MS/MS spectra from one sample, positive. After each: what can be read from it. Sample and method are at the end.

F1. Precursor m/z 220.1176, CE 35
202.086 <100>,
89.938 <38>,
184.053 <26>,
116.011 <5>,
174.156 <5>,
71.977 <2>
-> Best ion formula, uncertain: C9H18NO5+. Much of the strong signal is not assigned to this ion. It comes off at 1779 s.

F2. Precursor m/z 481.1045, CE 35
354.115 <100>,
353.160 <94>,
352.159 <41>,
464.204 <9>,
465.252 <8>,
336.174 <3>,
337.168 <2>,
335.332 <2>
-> Formula candidates: C19H26KN2O8S+, score 0.12. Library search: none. It comes off at 1557 s.

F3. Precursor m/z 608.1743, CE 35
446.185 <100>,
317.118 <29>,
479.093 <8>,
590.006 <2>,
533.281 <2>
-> Formula candidates: C24H35NO15P+, score 0.18. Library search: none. It comes off at 1558 s.

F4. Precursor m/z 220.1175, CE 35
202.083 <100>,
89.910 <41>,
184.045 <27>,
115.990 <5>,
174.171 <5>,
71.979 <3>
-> Best ion formula, uncertain: C9H18NO5+. This scan alone may not settle the call. It comes off at 1780 s.

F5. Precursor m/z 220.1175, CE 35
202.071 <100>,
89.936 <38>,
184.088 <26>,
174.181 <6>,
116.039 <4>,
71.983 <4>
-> Best ion formula, uncertain: C9H18NO5+. This scan alone may not settle the call. Much of the strong signal is not assigned to this ion. It comes off at 1775 s.

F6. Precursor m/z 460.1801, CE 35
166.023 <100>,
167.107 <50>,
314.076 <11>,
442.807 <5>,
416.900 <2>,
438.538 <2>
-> By mass alone: 167.107 C10H15O2+. Formula: undetermined. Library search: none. It comes off at 1747 s.

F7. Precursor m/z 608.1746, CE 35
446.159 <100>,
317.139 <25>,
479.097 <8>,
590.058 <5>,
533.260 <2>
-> Formula candidates: C24H35NO15P+, score 0.14; C31H30NO12+, score 0.12. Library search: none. It comes off at 1560 s.

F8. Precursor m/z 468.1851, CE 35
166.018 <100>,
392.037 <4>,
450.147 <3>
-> Formula: undetermined. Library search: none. It comes off at 1706 s.

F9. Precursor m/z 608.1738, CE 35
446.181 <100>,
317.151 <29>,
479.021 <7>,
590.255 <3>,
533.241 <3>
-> Formula candidates: C24H35NO15P+, score 0.48; C29H31NNaO12+, score 0.15. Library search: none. It comes off at 1582 s.

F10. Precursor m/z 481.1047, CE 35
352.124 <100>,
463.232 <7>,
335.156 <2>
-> Formula candidates: C16H25N4O9S2+, score 0.10. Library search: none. It comes off at 1568 s.

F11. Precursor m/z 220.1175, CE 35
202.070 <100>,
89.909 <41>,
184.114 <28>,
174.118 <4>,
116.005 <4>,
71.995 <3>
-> Best ion formula, uncertain: C9H18NO5+. This scan alone may not settle the call. Much of the strong signal is not assigned to this ion. It comes off at 1784 s.

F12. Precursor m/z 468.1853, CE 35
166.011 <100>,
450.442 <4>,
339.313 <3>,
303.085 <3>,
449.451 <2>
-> Formula candidates: C20H31NNaO10+, score 0.14. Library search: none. It comes off at 1711 s.

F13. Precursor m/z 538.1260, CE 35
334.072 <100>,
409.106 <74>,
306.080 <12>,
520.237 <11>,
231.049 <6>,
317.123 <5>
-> Formula candidates: C27H25NO9P+, score 0.30. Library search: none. It comes off at 1582 s.

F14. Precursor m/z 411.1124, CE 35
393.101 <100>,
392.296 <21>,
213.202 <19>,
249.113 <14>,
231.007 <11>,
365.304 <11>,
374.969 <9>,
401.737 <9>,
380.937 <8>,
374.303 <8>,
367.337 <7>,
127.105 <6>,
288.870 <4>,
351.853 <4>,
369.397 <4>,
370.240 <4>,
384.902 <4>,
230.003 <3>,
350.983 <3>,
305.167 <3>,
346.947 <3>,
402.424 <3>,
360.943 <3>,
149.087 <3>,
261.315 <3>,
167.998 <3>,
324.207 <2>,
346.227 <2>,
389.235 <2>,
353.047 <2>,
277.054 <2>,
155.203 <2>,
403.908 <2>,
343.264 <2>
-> Mass differences fit H2O to 393.101. Formula candidates: C15H23O13+, score 0.70. If right, neutral C15H22O13, [M+H]+. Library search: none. It comes off at 1627 s.

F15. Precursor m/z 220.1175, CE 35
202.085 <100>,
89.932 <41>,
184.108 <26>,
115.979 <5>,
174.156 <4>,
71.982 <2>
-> Best ion formula, uncertain: C9H18NO5+. This scan alone may not settle the call. The spectrum may be mixed. It comes off at 1777 s.

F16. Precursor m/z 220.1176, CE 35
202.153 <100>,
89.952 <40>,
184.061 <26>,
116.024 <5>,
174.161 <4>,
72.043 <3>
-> Best ion formula, uncertain: C9H18NO5+. This scan alone may not settle the call. Much of the strong signal is not assigned to this ion. It comes off at 1782 s.

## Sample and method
Listed for the study as a whole: Petroselinum crispum, blank sample
MS platform: LTQ-FT (Thermo Fisher Scientific)
Sample: cultivar: Paramount; organism: Petroselinum crispum; treatment: cultivation shelf grown; tissue: root
Data set: LC-MS analysis of parsley
